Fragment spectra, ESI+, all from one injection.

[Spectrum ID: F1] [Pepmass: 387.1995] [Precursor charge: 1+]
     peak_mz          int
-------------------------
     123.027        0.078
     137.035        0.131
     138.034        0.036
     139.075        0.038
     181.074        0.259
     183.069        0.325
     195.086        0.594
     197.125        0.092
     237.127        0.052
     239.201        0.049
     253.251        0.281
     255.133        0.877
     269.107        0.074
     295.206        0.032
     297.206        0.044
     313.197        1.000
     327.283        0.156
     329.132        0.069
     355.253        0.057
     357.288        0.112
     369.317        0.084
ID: Likely formula C17H32O8 ([M+Na]+, ion C17H32NaO8+). This scan alone may not settle the call. tR 4.3 min.
Peaks:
- 313.197 C15H30NaO5+
- 195.086 C7H15O6+
- 123.027 C3H7O5+

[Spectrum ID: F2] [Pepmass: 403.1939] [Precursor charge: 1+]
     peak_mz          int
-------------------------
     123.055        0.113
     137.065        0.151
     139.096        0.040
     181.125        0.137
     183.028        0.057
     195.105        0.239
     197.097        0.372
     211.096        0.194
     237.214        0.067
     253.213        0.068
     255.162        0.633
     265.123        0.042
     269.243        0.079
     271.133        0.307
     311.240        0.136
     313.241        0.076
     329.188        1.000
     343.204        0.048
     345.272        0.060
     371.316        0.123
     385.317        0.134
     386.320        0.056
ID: Tentative composition C17H32NaO9+. This scan alone may not settle the call. Some main peaks are unassigned, so the spectrum may be mixed. tR 4.5 min.

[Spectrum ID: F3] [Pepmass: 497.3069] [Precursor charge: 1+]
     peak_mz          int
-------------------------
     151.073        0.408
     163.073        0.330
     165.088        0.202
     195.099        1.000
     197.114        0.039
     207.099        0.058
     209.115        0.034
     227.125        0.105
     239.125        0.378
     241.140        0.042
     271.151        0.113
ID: Tentative formulas, best first: C25H46NaO8+ 0.27. tR 4.5 min.

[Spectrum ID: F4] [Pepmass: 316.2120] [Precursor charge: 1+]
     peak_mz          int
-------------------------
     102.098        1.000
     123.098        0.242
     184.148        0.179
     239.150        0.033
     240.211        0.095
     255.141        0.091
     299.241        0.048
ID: The ion is C16H30NO5+. This scan alone may not settle the call. Some main peaks are unassigned, so the spectrum may be mixed. tR 4.6 min.

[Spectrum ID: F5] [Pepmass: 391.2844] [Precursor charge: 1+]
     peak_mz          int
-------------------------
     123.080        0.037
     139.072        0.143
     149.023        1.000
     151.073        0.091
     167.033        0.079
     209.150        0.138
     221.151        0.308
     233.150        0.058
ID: Tentatively Dioctyl Phthalate, CCCCCCCCOC(=O)c1ccccc1C(=O)OCCCCCCCC or a related isomer (C24H38O4, [M+H]+). Likely class: Benzene and substituted derivatives. tR 4.6 min.
Peaks:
- 167.033 C8H7O4+
- 149.023 C8H5O3+
Chance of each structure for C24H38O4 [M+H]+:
- 0.06 2-(8-butyldodecoxycarbonyl)benzoic acid, CCCCC(CCCC)CCCCCCCOC(=O)c1ccccc1C(=O)O
- 0.04 Dioctyl Phthalate, CCCCCCCCOC(=O)c1ccccc1C(=O)OCCCCCCCC
- 0.90 none of these

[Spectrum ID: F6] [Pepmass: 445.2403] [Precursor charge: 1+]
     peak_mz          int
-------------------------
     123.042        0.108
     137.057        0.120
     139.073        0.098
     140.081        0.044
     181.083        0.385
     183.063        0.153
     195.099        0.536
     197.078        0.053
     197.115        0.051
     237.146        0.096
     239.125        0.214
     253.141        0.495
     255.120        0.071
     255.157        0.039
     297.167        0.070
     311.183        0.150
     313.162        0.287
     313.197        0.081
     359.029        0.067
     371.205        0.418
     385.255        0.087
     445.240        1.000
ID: Tentative composition C20H38NaO9+. tR 4.7 min.
Peaks:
- 445.240 C20H38NaO9+ (precursor)
- 313.197 C15H30NaO5+
- 313.162 C14H26NaO6+
- 297.167 C14H26NaO5+
- 255.120 C11H20NaO5+
- 253.141 C12H22NaO4+
- 197.115 C9H18NaO3+
- 197.078 C8H14NaO4+
- 195.099 C9H16NaO3+
- 183.063 C7H12NaO4+
- 181.083 C8H14NaO3+
- 139.073 C6H12NaO2+
- 137.057 C6H10NaO2+
- 123.042 C5H8NaO2+

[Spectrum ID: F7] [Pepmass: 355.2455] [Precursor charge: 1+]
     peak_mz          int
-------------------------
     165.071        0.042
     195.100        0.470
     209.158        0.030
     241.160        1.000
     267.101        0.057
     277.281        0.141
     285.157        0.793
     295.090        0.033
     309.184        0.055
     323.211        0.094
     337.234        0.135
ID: Neutral losses: H2O to 337.234. tR 4.7 min.

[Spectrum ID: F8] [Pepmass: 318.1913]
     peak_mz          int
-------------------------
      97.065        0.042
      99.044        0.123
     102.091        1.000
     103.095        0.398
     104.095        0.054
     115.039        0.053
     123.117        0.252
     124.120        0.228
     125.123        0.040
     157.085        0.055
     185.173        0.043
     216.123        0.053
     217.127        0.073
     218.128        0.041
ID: Tentative composition C15H28NO6+. The call may need more than this one scan. tR 4.7 min.
Peaks:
- 216.123 C10H18NO4+
- 157.085 C8H13O3+
- 123.117 C9H15+
- 115.039 C5H7O3+
- 99.044 C5H7O2+
- 97.065 C6H9O+

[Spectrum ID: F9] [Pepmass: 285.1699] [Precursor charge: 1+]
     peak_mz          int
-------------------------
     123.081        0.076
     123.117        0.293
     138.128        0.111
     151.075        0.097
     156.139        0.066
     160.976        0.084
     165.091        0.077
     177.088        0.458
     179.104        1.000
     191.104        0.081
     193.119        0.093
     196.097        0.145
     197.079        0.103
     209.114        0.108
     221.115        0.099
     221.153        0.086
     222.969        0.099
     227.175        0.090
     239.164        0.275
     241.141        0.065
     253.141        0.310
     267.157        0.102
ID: Neutral losses: CH2O2 to 239.164, C6H10O5 to 123.117. tR 4.7 min.

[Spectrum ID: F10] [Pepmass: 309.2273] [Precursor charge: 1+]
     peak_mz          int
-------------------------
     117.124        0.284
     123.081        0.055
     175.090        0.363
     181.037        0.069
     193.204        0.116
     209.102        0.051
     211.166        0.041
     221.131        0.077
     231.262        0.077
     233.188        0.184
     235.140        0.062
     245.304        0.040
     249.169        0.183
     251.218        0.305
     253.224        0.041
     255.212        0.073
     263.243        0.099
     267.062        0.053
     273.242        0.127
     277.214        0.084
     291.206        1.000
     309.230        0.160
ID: Tentative composition C15H33O6+. This scan alone may not settle the call. Some main peaks are unassigned, so the spectrum may be mixed. tR 5.1 min.

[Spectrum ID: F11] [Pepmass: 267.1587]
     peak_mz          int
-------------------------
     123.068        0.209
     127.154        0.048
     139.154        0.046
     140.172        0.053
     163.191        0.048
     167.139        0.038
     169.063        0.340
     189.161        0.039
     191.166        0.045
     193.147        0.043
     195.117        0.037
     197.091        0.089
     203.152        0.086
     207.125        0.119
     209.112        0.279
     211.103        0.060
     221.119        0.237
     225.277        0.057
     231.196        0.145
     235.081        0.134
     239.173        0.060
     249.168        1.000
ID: The ion is C15H23O4+. This scan alone may not settle the call. Some main peaks are unassigned, so the spectrum may be mixed. tR 5.2 min.

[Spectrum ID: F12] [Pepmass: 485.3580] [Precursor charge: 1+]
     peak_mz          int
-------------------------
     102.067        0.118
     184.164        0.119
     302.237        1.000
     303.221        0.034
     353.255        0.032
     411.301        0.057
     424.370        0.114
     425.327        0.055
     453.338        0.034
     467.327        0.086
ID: The ion is C26H49N2O6+. This scan alone may not settle the call. Some main peaks are unassigned, so the spectrum may be mixed. tR 5.5 min.

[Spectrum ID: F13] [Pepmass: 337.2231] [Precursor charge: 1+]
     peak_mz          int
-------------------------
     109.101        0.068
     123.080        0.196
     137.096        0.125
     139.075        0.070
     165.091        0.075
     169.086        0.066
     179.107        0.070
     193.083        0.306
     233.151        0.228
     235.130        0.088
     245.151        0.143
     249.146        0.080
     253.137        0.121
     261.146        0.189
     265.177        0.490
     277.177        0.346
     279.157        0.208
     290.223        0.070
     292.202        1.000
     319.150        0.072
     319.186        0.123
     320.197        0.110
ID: Tentative formulas, best first: C17H29N4O3+ 0.88. If right, neutral C17H28N4O3, [M+H]+. Under C17H29N4O3+: fragment formulas: 320.197 C17H26N3O3+, 292.202 C16H26N3O2+, 249.146 C15H21O3+, 235.130 C14H19O3+, 179.107 C11H15O2+, 169.086 C9H13O3+, 165.091 C10H13O2+, 139.075 C8H11O2+, 137.096 C9H13O+, 123.080 C8H11O+, 109.101 C8H13+. Neutral losses: NH3 to 320.197, CH3NO to 292.202. tR 5.5 min.

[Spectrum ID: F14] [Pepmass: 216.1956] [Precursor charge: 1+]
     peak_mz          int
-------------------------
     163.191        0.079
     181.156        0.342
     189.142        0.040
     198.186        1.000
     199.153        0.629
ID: Tentative composition C12H26NO2+. tR 5.6 min.
Peaks:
- 198.186 C12H24NO+

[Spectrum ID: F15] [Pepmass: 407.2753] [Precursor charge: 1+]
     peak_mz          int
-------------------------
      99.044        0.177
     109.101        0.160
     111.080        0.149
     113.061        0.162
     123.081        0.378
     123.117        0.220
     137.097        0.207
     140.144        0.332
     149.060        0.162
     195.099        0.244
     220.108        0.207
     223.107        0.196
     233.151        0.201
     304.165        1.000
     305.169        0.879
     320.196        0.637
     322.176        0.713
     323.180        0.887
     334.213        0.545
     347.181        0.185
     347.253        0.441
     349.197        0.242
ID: Neutral losses: C2H4O2 to 347.253. Low-mass fragments fit 140.144 C9H18N+. tR 5.6 min.

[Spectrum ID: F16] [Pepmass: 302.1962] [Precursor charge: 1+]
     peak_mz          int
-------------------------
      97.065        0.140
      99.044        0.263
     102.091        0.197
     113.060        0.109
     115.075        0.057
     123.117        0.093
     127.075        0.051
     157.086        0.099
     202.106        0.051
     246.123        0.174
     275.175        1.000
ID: Tentative formulas, best first: C15H28NO5+ 0.50. If right, neutral C15H27NO5, [M+H]+. Under C15H28NO5+: assigned ions: 202.106 C9H16NO4+, 157.086 C8H13O3+, 127.075 C7H11O2+, 123.117 C9H15+, 115.075 C6H11O2+, 113.060 C6H9O2+, 102.091 C5H12NO+, 99.044 C5H7O2+, 97.065 C6H9O+. tR 5.7 min.

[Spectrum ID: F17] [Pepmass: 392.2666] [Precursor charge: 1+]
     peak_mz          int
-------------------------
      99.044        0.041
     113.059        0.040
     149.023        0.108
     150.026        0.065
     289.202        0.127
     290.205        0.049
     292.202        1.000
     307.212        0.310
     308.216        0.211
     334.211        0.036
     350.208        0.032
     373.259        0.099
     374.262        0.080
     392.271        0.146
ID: Tentative formulas, best first: C19H38NO7+ 0.18. tR 5.7 min.

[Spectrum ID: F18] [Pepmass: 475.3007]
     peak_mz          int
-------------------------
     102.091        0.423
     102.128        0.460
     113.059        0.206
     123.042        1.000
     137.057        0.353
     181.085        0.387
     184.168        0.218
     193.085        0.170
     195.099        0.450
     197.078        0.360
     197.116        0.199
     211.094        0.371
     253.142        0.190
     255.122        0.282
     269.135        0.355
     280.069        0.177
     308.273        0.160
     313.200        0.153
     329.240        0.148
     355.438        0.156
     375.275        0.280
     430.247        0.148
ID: Neutral losses: C2H7N to 430.247, C6H10O4 to 329.240. Low-mass fragments fit 102.128 C6H16N+. tR 5.8 min.

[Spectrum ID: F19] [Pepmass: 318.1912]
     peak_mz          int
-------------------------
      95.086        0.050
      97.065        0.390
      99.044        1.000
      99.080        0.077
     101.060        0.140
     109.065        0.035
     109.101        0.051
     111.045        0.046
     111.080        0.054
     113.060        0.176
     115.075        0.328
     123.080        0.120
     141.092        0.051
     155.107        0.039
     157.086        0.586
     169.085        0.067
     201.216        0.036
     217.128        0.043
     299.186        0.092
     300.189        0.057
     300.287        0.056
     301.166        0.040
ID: Tentative formulas, best first: C15H28NO6+ 0.80. Under C15H28NO6+: fragments: 169.085 C9H13O3+, 157.086 C8H13O3+, 141.092 C8H13O2+, 123.080 C8H11O+, 115.075 C6H11O2+, 113.060 C6H9O2+, 111.080 C7H11O+, 111.045 C6H7O2+, 109.101 C8H13+, 101.060 C5H9O2+, 99.080 C6H11O+, 99.044 C5H7O2+, 97.065 C6H9O+, 95.086 C7H11+. tR 5.8 min.

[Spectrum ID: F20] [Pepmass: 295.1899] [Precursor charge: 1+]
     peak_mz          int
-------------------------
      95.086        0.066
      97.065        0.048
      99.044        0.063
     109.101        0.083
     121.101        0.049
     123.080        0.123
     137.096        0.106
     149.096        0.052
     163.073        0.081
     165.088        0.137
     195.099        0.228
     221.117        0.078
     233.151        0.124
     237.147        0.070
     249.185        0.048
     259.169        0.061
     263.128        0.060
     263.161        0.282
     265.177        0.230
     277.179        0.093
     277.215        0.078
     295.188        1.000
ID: Likely formula C17H26O4 ([M+H]+, ion C17H27O4+). tR 5.9 min.
Peaks:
- 295.188 C17H27O4+ (precursor)
- 277.179 C17H25O3+
- 265.177 C16H25O3+
- 263.161 C16H23O3+
- 259.169 C17H23O2+
- 249.185 C16H25O2+
- 237.147 C14H21O3+
- 221.117 C13H17O3+
- 149.096 C10H13O+
- 137.096 C9H13O+
- 123.080 C8H11O+
- 121.101 C9H13+
- 109.101 C8H13+
- 99.044 C5H7O2+
- 97.065 C6H9O+
- 95.086 C7H11+

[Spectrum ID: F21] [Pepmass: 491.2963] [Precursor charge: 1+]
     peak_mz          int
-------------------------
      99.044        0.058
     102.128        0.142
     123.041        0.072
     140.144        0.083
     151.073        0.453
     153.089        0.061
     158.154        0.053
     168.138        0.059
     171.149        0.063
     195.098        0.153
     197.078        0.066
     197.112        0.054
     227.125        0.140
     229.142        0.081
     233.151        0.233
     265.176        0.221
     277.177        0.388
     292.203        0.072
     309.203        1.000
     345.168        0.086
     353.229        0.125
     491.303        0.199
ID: Tentative formulas, best first: C23H43N2O9+ 0.10. Low-mass fragments fit 140.144 C9H18N+, 102.128 C6H16N+. tR 5.9 min.

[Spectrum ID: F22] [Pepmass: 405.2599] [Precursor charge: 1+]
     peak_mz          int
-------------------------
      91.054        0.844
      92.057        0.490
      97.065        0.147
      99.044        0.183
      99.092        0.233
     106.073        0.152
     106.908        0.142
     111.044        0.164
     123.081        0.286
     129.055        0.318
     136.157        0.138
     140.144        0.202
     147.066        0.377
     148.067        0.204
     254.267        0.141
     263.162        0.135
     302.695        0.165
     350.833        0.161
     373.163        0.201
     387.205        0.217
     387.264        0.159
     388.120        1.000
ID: Low-mass fragments fit 140.144 C9H18N+, 99.092 C5H11N2+. tR 5.9 min.

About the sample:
Sample origin: Homo sapiens
MS platform: LTQ Orbitrap Velos
Study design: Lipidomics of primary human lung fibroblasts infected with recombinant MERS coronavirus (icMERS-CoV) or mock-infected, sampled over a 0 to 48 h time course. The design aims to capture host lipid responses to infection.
Sample metadata: method: lipidomics LC-MS/MS, HSST3 column, positive mode; treatment: mock infection (control); time: 48 h; material: primary lung fibroblasts
Dataset: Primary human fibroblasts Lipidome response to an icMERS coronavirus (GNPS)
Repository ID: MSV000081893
